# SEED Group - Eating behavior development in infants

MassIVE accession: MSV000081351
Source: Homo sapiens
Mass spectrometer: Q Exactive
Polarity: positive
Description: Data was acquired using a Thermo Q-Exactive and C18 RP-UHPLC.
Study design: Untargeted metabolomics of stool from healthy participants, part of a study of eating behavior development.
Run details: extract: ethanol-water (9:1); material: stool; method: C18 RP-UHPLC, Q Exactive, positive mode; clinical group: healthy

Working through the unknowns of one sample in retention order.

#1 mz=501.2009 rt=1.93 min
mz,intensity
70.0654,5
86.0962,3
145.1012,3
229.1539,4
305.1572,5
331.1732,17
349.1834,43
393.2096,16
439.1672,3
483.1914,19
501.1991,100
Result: Mass differences fit H2O to 483.1914. Small ions: 145.1012 C11H13+, 86.0962 C5H12N+, 70.0654 C4H8N+. Ranked ion formulas (unconfirmed): C21H33N4O8S+ (100% of fragment height). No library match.

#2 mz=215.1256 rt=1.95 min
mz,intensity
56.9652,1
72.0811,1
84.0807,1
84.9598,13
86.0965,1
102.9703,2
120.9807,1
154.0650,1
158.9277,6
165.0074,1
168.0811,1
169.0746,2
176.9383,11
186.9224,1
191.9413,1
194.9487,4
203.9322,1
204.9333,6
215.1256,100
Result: Reads as inorganic or metal-containing ion. A better scan would help confirm this. (p = 0.78)

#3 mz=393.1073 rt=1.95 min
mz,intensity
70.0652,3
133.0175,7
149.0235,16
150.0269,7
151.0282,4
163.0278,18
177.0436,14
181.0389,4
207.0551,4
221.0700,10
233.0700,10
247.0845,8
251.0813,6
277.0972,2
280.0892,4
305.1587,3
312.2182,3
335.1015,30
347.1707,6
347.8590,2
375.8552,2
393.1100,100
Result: Small ions: 70.0652 C4H8N+. Ranked ion formulas (unconfirmed): C13H21N4O8S+ (80% of fragment height). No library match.

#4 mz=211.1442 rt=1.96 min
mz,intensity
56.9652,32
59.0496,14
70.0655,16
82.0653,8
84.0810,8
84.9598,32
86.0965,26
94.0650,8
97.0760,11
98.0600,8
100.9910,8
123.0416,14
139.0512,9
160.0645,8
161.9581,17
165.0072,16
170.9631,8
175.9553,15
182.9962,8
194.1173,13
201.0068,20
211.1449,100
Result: The ion is C11H19N2O2+.

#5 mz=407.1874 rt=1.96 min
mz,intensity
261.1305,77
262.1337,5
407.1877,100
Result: C16H32NaO10+; most likely C16H32O10 as [M+Na]+. No structure assigned. (p = 0.82).
Ranked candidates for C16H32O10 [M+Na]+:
- 12% CC1OC(OCCOCCOCCOCCOCCO)C(O)C(O)C1O (in silico)
- 88% not listed
Peak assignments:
- 407.1877 C16H32NaO10+ (precursor)
- 261.1305 C10H22NaO6+

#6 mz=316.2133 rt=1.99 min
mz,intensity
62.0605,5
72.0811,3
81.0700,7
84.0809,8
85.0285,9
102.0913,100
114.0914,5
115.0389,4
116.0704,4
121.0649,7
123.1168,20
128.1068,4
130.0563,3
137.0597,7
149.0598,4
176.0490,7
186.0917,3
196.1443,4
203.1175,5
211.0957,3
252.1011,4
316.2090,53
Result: Small ions: 123.1168 C9H15+, 114.0914 C6H12NO+, 102.0913 C5H12NO+, 85.0285 C4H5O2+, 84.0809 C5H10N+, 81.0700 C6H9+. Formula: undetermined. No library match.

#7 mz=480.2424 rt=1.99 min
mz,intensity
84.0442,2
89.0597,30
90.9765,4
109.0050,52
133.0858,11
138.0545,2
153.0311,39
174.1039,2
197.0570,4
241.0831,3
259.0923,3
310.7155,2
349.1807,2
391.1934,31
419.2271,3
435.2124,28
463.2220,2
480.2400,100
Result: Best ion formula, uncertain: C19H39NNaO11+. This ion alone may not settle the call. (p = 0.61).
Peak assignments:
- 480.2400 C19H39NNaO11+ (precursor)
- 391.1934 C16H32NaO9+ (loss of C3H7NO2)
- 138.0545 C7H8NO2+
- 89.0597 C4H9O2+
- 84.0442 C4H6NO+

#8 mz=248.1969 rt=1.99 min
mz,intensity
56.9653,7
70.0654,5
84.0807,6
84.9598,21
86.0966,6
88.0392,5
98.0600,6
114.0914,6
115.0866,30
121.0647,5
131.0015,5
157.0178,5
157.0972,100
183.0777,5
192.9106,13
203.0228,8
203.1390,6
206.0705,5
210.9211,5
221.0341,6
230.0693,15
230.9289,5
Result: Small ions: 115.0866 C5H11N2O+, 114.0914 C6H12NO+, 98.0600 C5H8NO+, 86.0966 C5H12N+, 84.0807 C5H10N+. Formula: undetermined. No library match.

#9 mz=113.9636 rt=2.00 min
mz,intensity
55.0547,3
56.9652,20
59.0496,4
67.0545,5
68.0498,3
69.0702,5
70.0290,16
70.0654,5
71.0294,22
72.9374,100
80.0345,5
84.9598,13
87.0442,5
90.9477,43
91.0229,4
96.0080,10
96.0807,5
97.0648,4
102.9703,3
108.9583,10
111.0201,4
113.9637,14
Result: Reads as iron adduct ion (FeC2H4NO+). (p = 0.97)

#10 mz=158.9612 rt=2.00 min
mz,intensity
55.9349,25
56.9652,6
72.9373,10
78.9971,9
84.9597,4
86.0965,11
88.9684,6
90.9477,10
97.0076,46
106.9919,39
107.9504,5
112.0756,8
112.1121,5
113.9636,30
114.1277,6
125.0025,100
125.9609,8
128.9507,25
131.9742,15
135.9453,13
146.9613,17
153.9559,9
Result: Reads as iron adduct ion (FeC3H5NO3+). (p = 0.96)

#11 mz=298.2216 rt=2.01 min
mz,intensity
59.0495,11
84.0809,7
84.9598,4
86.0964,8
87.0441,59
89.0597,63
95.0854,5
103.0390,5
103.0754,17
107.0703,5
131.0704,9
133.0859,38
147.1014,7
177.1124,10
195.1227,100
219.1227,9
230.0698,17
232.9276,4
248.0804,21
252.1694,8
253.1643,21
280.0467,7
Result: Best ion formula, uncertain: C13H32NO6+. (p = 0.61).
Peak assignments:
- 253.1643 C11H25O6+ (loss of C2H7N)
- 195.1227 C8H19O5+
- 147.1014 C7H15O3+
- 131.0704 C6H11O3+
- 107.0703 C4H11O3+
- 103.0754 C5H11O2+
- 103.0390 C4H7O3+
- 95.0854 C7H11+
- 89.0597 C4H9O2+
- 87.0441 C4H7O2+
- 59.0495 C3H7O+

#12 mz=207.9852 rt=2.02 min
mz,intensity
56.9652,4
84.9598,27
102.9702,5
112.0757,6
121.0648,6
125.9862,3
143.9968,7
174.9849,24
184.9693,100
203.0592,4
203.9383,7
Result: Reads as calcium adduct ion (CaC6H6N3OS+). (p = 0.63)

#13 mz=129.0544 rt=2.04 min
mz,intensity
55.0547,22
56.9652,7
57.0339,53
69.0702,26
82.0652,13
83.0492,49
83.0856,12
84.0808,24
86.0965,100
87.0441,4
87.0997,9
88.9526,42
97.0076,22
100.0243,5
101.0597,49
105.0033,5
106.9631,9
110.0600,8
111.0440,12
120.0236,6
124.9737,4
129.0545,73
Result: Mass differences fit H2O to 111.0440, CO to 101.0597, CH2O2 to 83.0492, C2H2O3 to 55.0547. Small ions: 111.0440 C6H7O2+, 101.0597 C5H9O2+, 83.0492 C5H7O+, 69.0702 C5H9+, 57.0339 C3H5O+, 55.0547 C4H7+. Formula: undetermined. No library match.

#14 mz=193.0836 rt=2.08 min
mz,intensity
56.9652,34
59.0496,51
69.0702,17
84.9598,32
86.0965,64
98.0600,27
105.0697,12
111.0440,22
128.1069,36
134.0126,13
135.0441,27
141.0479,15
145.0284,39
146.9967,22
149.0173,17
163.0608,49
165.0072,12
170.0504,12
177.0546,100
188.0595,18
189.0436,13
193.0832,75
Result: Small ions: 111.0440 C6H7O2+, 98.0600 C5H8NO+, 86.0965 C5H12N+, 69.0702 C5H9+, 59.0496 C3H7O+. Formula: undetermined. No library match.

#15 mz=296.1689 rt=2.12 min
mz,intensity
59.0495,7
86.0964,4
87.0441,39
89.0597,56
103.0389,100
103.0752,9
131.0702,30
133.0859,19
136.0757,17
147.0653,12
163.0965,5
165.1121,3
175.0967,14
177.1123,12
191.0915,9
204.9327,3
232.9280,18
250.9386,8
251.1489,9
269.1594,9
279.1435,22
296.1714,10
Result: [M+NH4]+ of C12H22O7; best candidate, uncertain: 1,4,7,10,13,16-hexaoxacyclooctadecan-2-one, O=C1COCCOCCOCCOCCOCCO1. (p = 0.64).
Ranked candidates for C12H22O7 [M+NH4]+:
- 64% 1,4,7,10,13,16-hexaoxacyclooctadecan-2-one, O=C1COCCOCCOCCOCCOCCO1
- 36% not listed
Peak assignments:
- 296.1714 C12H26NO7+ (precursor)
- 279.1435 C12H23O7+ (loss of NH3)
- 269.1594 C11H25O7+ (loss of HCN)
- 251.1489 C11H23O6+ (loss of CH3NO)
- 191.0915 C8H15O5+
- 177.1123 C8H17O4+
- 175.0967 C8H15O4+
- 163.0965 C7H15O4+
- 147.0653 C6H11O4+
- 131.0702 C6H11O3+
- 103.0752 C5H11O2+
- 103.0389 C4H7O3+
- 89.0597 C4H9O2+
- 87.0441 C4H7O2+
- 59.0495 C3H7O+
